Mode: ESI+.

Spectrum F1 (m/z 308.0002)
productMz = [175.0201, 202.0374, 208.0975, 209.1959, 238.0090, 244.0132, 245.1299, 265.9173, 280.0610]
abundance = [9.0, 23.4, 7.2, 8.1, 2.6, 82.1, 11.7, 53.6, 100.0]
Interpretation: Likely inorganic or metal-containing ion. A better scan would help confirm this. RT = 0.1 min Energy setting: 35.

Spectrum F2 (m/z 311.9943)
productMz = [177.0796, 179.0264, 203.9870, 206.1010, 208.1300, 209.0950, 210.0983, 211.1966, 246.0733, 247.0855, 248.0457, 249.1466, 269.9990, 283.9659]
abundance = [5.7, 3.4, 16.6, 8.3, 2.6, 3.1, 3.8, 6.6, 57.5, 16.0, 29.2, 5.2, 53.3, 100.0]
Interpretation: Likely inorganic or metal-containing ion. A better scan would help confirm this. RT = 0.3 min Energy setting: 35.

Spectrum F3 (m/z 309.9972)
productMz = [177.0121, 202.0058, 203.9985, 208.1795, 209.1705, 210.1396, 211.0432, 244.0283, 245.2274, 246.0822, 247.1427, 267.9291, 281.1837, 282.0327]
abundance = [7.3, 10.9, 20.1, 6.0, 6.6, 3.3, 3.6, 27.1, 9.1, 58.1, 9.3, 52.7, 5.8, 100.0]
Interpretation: Likely inorganic or metal-containing ion. A better scan would help confirm this. RT = 0.2 min Energy setting: 35.

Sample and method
Study organism: Brassica oleracea var. capitata
MS platform: LTQ-FT (Thermo Fisher Scientific)
Sample metadata: tissue: leaf; organism: Brassica oleracea var. capitata; cultivar: Teruyoshi
Dataset: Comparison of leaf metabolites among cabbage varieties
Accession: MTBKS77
